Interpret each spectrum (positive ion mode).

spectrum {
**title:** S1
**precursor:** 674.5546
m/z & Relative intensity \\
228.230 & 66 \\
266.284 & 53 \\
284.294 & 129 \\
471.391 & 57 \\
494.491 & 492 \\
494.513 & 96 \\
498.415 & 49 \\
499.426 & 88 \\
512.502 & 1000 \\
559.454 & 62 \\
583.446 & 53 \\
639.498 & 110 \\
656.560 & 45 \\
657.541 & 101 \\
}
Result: Precursor loses C6H10O5 to 512.502, C6H12O6 to 494.491. Tentatively the lipid HexCer 32:0;O2 (C38H75NO8, [M+H]+). Confidence 0.69. Retention 349 s.

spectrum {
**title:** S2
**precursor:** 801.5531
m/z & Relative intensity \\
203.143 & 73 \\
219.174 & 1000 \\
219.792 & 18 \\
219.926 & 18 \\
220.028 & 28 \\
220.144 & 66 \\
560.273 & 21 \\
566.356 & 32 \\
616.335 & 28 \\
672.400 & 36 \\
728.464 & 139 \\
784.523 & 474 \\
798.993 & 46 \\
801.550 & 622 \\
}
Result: Precursor loses NH3 to 784.523. Tentatively Irganox 3114, CC(C)(C)c1cc(Cn2c(=O)n(Cc3cc(C(C)(C)C)c(O)c(C(C)(C)C)c3)c(=O)n(Cc3cc(C(C)(C)C)c(O)c(C(C)(C)C)c3)c2=O)cc(C(C)(C)C)c1O (C48H69N3O6, [M+NH4]+). Confidence 0.66. Retention 340 s.
Ranked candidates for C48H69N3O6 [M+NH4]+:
Irganox 3114, CC(C)(C)c1cc(Cn2c(=O)n(Cc3cc(C(C)(C)C)c(O)c(C(C)(C)C)c3)c(=O)n(Cc3cc(C(C)(C)C)c(O)c(C(C)(C)C)c3)c2=O)cc(C(C)(C)C)c1O 0.66
something else 0.34

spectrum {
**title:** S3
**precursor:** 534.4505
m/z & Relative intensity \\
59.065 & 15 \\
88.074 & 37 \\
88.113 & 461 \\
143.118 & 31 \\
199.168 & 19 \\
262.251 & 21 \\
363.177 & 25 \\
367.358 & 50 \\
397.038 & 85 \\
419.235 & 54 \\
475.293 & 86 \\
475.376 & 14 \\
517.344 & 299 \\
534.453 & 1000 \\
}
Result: Fragments with one fitting formula: 143.118 C7H15N2O+, 88.113 C5H14N+. Formula: undetermined. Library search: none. Retention 329 s.

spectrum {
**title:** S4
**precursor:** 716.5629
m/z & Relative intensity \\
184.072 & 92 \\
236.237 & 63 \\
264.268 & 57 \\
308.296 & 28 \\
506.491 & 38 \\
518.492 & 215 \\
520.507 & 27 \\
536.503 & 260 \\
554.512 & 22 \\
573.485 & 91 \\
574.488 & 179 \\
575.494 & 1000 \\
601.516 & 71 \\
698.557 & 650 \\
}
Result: Precursor loses C6H12O6 to 536.503. Ion formula C40H78NO9+; adduct and structure open. Retention 362 s.

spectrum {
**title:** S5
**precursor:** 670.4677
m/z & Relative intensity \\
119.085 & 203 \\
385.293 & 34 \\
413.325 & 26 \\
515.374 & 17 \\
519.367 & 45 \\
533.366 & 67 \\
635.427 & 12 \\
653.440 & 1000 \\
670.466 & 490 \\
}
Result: Precursor loses NH3 to 653.440. Ion C40H64NO7+, likely [M+NH4]+ of C40H60O7; structure open. Confidence 0.79. Retention 326 s.
Ranked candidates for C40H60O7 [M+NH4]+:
CCCCCCCCCCCCCCCCCC(=O)OCC(O)C1OC(c2ccc(C)cc2)OC2COC(c3ccc(C)cc3)OC21 0.30
CCCCCCCCCCCCCCCCCC(=O)OCC(O)C1OC(c2ccc(C)c(C)c2)OC2COC(c3ccccc3)OC21 (in silico) 0.03
CCCCCCCCCCCCCCCC(=O)OCC(O)C1OC(c2ccc(CC)cc2)OC2COC(c3ccc(CC)cc3)OC21 (in silico) 0.03
something else 0.64

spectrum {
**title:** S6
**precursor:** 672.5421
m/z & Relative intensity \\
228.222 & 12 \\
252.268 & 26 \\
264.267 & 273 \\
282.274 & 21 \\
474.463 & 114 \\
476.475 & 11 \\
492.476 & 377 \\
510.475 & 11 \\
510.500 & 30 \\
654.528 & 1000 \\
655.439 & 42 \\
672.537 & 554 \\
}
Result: Precursor loses C6H12O6 to 492.476. Likely the lipid HexCer 32:1;O2 (C38H73NO8, [M+H]+). Confidence 0.80. Retention 331 s.

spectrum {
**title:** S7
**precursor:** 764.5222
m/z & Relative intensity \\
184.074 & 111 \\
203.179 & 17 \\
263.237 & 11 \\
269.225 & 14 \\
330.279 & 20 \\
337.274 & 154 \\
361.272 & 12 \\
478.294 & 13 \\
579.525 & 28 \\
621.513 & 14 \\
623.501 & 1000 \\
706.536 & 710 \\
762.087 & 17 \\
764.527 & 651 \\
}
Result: Precursor loses C2H8NO4P to 623.501. Ion formula C43H75NO8P+; adduct and structure open. Retention 365 s.

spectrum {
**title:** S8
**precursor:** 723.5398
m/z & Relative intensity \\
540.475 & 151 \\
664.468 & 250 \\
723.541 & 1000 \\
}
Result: Precursor loses C3H9N to 664.468. Tentatively the lipid SM 34:2;O2 (C39H77N2O6P, [M+Na]+). Confidence 0.56. Retention 327 s.

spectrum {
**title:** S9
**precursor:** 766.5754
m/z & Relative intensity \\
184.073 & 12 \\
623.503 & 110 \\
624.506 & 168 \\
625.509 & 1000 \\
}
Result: Tentative composition C44H81NO7P+. Confidence 0.82. Retention 378 s.

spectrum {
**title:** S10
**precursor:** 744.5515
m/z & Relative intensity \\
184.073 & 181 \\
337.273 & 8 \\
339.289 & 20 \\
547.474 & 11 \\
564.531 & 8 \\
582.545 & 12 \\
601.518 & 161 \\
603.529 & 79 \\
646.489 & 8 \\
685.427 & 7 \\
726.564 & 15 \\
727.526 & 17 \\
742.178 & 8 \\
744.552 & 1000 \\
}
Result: Precursor loses C2H8NO4P to 603.529. Tentative composition C41H79NO8P+. Likely class: Glycerophospholipids. Confidence 0.77. Retention 361 s.

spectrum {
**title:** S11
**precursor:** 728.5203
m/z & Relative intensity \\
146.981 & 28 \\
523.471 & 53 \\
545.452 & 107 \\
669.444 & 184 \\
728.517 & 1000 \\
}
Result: Precursor loses C3H9N to 669.444. Ion C38H76NNaO8P+, likely [M+Na]+ of C38H76NO8P; structure open. Likely class: Glycerophospholipids. Confidence 0.75. Retention 367 s.

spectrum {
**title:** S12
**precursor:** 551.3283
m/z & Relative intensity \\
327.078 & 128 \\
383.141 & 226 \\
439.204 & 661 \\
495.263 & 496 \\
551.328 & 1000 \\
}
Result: Precursor loses C4H8 to 495.263. Tentatively bis(2,4-ditert-butylphenyl) phenyl phosphate, CC(C)(C)c1ccc(OP(=O)(Oc2ccccc2)Oc2ccc(C(C)(C)C)cc2C(C)(C)C)c(C(C)(C)C)c1 (C34H47O4P, [M+H]+). Likely class: Organic phosphoric acids and derivatives. Confidence 0.55. Retention 339 s.
Ranked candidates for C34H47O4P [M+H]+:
bis(2,4-ditert-butylphenyl) phenyl phosphate, CC(C)(C)c1ccc(OP(=O)(Oc2ccccc2)Oc2ccc(C(C)(C)C)cc2C(C)(C)C)c(C(C)(C)C)c1 0.55
something else 0.45

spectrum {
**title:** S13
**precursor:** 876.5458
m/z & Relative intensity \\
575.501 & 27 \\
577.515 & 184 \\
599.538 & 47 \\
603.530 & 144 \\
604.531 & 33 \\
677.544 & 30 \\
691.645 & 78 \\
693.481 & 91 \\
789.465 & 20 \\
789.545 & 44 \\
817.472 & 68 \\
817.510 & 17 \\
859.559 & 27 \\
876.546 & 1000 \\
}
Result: Precursor loses C3H9N to 817.472. Likely the lipid PC 42:10 (C50H80NO8P, [M+Na]+). This scan alone may not settle the call. Confidence 0.80. Retention 350 s.

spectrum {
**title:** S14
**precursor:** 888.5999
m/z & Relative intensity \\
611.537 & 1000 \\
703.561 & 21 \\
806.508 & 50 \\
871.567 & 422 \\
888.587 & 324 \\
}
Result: Ion C47H87NO12P+, likely [M+NH4]+ of C47H83O12P; structure open. Confidence 0.82. Retention 341 s.

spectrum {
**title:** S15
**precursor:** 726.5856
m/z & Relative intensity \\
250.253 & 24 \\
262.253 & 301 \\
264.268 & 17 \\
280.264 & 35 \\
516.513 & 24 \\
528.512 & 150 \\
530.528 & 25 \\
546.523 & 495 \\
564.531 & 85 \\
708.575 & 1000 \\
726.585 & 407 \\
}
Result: Precursor loses H2O to 708.575, C6H12O6 to 546.523. Tentatively the lipid HexCer 36:2;O2 (C42H79NO8, [M+H]+). Confidence 0.63. Retention 381 s.

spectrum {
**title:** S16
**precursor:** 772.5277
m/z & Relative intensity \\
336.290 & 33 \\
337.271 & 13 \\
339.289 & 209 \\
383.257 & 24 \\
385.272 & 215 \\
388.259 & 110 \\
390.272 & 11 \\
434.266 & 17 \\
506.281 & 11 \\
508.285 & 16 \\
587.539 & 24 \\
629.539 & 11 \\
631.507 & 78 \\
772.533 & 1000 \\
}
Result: Precursor loses C2H8NO4P to 631.507. Likely the lipid PE O-40:9 (C45H74NO7P, [M+H]+). Confidence 0.71. Retention 381 s.

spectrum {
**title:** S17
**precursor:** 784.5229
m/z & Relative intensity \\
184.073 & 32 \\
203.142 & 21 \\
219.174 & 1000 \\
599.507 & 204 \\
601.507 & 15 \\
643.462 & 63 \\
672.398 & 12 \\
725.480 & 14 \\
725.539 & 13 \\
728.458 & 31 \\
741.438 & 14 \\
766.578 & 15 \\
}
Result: Ion C48H70N3O6+, likely [M+H]+ of C48H69N3O6; structure open. Confidence 0.73. Retention 340 s.
Ranked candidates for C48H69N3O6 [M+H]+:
Irganox 3114, CC(C)(C)c1cc(Cn2c(=O)n(Cc3cc(C(C)(C)C)c(O)c(C(C)(C)C)c3)c(=O)n(Cc3cc(C(C)(C)C)c(O)c(C(C)(C)C)c3)c2=O)cc(C(C)(C)C)c1O 0.30
something else 0.70

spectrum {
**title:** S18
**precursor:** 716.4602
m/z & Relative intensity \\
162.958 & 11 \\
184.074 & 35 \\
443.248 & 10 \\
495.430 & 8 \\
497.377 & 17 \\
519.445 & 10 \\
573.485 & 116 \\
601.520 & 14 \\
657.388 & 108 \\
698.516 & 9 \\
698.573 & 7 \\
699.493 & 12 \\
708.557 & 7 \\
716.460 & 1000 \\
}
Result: Precursor loses C3H9N to 657.388. Tentative composition C39H68NNaO7P+. Retention 325 s.

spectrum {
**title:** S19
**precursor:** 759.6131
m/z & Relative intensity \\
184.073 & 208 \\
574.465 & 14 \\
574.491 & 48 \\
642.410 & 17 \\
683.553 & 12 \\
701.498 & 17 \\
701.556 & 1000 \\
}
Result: Tentative composition C44H85N2NaO4P+. This scan alone may not settle the call. Confidence 0.70. Retention 325 s.

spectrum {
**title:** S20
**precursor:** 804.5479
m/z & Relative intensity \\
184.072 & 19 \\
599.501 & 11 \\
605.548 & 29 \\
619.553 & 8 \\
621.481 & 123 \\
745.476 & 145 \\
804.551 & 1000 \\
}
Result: Precursor loses C3H9N to 745.476. Ion C44H80NNaO8P+, likely [M+Na]+ of C44H80NO8P; structure open. Confidence 0.73. Retention 383 s.

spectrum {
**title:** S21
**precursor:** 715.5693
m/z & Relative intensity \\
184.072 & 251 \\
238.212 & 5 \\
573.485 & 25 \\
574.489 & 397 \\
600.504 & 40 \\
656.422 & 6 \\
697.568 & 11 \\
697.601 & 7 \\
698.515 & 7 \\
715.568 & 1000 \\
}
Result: Tentative composition C40H80N2O6P+. Retention 352 s.

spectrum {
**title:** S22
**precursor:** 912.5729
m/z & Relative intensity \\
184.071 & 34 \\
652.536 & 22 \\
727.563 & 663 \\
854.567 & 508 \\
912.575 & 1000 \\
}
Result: Ion formula C52H83NO10P+; adduct and structure open. Retention 350 s.

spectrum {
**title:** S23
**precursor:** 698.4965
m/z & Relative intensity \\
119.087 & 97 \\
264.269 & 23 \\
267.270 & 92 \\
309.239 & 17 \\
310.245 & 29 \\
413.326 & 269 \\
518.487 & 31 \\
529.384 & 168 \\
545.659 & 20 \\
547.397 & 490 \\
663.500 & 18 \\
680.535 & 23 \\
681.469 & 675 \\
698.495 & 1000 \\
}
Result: Precursor loses NH3 to 681.469. Tentative composition C42H68NO7+. Confidence 0.64. Retention 354 s.
Ranked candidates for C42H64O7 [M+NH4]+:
CCCCCCCCCCCCCCCCCC(=O)OCC(O)C1OC(c2ccc(C)c(C)c2)OC2COC(c3ccc(C)c(C)c3)OC21 0.23
something else 0.77

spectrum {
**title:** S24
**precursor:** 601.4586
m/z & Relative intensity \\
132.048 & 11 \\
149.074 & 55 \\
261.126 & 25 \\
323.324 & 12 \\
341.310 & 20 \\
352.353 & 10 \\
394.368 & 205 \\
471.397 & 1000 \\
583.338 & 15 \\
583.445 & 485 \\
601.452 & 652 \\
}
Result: Precursor loses H2O to 583.445. Candidate ion formulas, none certain: C36H61N2O5+ (score 0.73, explains 79%). The first would be C36H60N2O5 as [M+H]+. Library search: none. Retention 351 s.

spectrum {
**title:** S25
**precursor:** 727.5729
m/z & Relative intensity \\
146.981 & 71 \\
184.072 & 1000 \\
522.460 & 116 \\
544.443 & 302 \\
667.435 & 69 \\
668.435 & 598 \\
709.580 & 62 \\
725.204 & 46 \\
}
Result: Ion formula C41H80N2O6P+; adduct and structure open. This scan alone may not settle the call. Retention 339 s.

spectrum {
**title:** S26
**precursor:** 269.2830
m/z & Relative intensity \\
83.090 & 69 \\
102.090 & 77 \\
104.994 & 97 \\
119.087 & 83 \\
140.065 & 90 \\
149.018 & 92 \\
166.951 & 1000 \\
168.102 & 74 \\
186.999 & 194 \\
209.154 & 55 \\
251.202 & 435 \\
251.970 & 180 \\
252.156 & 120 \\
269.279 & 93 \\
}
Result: Tentative composition C18H37O+. This scan alone may not settle the call. Much of the strong signal is not assigned to this ion. Retention 326 s.

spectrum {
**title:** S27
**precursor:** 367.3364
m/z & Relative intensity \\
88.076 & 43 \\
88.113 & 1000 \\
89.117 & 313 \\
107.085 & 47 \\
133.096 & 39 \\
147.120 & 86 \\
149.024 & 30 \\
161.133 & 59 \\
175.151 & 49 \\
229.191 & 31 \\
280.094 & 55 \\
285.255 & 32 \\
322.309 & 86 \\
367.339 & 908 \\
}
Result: Fragments with one fitting formula: 161.133 C12H17+, 88.113 C5H14N+. Formula: undetermined. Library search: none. Retention 324 s.

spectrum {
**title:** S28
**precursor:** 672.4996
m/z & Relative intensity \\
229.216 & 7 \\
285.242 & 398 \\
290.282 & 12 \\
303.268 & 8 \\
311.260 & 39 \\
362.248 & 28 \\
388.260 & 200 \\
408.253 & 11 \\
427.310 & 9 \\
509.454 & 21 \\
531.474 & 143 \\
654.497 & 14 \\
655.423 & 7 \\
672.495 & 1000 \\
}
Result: Tentatively the lipid PE O-32:3 (C37H70NO7P, [M+H]+). Confidence 0.66. Retention 367 s.

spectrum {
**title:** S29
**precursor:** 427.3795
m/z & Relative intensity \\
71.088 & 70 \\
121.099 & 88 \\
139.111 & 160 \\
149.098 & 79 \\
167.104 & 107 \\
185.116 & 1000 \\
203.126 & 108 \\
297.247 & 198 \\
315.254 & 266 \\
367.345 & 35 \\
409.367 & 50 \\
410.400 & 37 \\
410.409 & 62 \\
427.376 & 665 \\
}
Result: Ion C26H51O4+, likely [M+H]+ of C26H50O4; structure open. This scan alone may not settle the call. Confidence 0.85. Retention 336 s.
Ranked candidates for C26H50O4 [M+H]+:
Dioctyl sebacate, CCCCCCCCOC(=O)CCCCCCCCC(=O)OCCCCCCCC 0.29
bis (2ethylhexyl) sebacate, CCCCC(CC)COC(=O)CCCCCCCCC(=O)OCC(CC)CCCC 0.11
bis(2-ethylhexyl) 2-methylnonanedioate, CCCCC(CC)COC(=O)CCCCCCC(C)C(=O)OCC(CC)CCCC 0.05
10-O-(2-ethylhexyl) 1-O-octyl decanedioate, CCCCCCCCOC(=O)CCCCCCCCC(=O)OCC(CC)CCCC 0.04
something else 0.51

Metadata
Species: Mus musculus
Time: 16 weeks of age
Treatment: high-fat diet
Strain: C57BL/6
Material: sciatic nerve
Title: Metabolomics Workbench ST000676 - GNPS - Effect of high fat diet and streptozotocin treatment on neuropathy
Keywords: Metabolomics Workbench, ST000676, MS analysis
